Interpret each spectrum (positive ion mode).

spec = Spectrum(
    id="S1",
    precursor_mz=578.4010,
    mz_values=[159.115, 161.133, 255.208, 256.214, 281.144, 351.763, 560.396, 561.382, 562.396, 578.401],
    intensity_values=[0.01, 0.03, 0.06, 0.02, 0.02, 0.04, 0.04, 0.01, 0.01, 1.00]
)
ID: Best ion formula, uncertain: C33H56NO7+. Retention 324 s. CE 10.

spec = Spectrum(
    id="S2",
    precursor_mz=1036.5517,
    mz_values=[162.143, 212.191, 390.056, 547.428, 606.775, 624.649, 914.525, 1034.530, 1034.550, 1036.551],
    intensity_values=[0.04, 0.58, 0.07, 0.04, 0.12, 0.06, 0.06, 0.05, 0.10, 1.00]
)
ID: Best ion formula, uncertain: C50H84NO21+. The selected precursor is its M+2 isotope peak. Retention 322 s. CE 10.

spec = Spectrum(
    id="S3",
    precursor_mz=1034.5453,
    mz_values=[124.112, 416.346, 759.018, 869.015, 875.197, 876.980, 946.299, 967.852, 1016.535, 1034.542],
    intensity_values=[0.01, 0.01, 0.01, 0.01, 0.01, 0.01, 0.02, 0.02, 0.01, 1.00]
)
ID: Best ion formula, uncertain: C50H84NO21+. Retention 323 s. CE 10.

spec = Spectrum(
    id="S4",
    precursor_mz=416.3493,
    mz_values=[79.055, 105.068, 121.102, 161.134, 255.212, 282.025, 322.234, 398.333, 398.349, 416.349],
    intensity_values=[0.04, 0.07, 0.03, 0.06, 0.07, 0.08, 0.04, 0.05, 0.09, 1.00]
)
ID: Ion formula C27H46NO2+; adduct and structure open. This scan alone may not settle the call. Retention 324 s. CE 10.

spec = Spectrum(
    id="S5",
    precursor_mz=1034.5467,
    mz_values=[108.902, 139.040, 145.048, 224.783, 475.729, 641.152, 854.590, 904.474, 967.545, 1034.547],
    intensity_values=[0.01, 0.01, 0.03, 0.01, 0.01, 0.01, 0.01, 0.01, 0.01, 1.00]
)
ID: Best ion formula, uncertain: C50H84NO21+. Retention 324 s. CE 10.

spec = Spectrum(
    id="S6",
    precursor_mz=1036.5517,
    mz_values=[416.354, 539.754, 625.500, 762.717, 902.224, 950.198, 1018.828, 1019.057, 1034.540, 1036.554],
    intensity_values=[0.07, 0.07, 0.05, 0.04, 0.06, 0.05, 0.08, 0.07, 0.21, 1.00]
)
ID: Best ion formula, uncertain: C50H84NO21+. The selected precursor is its M+2 isotope peak. Retention 323 s. CE 10.

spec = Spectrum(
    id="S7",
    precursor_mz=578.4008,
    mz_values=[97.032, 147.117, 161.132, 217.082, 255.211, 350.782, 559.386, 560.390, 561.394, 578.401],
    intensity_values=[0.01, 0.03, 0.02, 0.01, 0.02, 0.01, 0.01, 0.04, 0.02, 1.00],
    ann=["", "C11H15+", "C12H17+", "", "C19H27+", "", "C33H53NO6+•", "C33H54NO6+ (loss of H2O)", "", "precursor"]
)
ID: Best ion formula, uncertain: C33H56NO7+. Retention 323 s. CE 10.
Possible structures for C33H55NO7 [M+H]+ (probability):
  Capsicastrine, CC1CCC(C(C)C2C(O)CC3C4CC=C5CC(OC6OC(CO)C(O)C(O)C6O)CCC5(C)C4CCC32C)NC1, p=0.38
  CC1CCC2(NC1)OC1CC3C4CCC5CC(OC6OC(CO)C(O)C(O)C6O)CCC5(C)C4CCC3(C)C1C2C, p=0.05
  something else, p=0.57

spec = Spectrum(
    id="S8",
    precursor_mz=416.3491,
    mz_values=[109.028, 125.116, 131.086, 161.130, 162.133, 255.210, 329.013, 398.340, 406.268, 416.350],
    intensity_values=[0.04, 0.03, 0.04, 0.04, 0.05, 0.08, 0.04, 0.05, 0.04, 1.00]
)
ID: Ion formula C27H46NO2+; adduct and structure open. May be an in-source fragment. Retention 323 s. CE 10.

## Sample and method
MS platform: Waters SYNAPT G2-S
